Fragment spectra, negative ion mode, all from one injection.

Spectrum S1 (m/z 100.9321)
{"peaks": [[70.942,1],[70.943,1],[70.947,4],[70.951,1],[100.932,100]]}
Reads as inorganic or metal-containing ion. Eluted at 1129 s. Collision energy 21.5.

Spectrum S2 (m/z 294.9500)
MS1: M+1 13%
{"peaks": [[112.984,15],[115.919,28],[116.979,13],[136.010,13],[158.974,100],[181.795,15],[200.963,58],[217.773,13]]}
Reads as inorganic or metal-containing ion. Eluted at 1128 s. Collision energy 21.5.

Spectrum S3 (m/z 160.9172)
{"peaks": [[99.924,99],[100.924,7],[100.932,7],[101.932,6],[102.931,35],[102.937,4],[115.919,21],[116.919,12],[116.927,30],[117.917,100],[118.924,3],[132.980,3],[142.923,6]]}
Reads as inorganic or metal-containing ion. The spectrum may be mixed. Eluted at 1129 s. Collision energy 21.5.

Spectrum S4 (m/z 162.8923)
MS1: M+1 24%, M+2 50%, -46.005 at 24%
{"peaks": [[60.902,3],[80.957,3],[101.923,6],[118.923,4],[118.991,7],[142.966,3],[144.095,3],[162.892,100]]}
Reads as inorganic or metal-containing ion. Eluted at 1129 s. Collision energy 21.5.

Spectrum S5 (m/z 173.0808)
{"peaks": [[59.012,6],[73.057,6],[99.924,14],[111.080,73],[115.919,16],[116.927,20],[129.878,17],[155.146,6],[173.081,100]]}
Reads as inorganic or metal-containing ion. This scan alone may not settle the call. Eluted at 1130 s. Collision energy 21.5.

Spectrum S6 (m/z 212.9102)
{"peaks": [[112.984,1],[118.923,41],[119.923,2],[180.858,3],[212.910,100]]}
Reads as inorganic or metal-containing ion. Eluted at 1130 s. Collision energy 21.5.

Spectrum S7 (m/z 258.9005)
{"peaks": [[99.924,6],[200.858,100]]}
Reads as inorganic or metal-containing ion. This scan alone may not settle the call. Eluted at 1130 s. Collision energy 21.5.

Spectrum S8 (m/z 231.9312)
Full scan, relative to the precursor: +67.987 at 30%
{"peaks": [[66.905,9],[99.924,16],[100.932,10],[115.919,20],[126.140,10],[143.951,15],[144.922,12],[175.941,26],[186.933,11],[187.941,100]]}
Reads as inorganic or metal-containing ion. Eluted at 1130 s. Collision energy 21.5.

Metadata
Organism: Solanum lycopersicum
MS platform: Thermo Q Exactive Plus Orbitrap
Study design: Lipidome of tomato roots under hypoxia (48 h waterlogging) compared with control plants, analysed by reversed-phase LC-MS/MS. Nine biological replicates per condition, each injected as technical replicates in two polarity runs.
Material: roots
Strain: Moneymaker
Extract: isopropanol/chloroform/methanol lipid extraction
Method: C30 reversed phase, negative mode
Treatment: control (no waterlogging)
Project: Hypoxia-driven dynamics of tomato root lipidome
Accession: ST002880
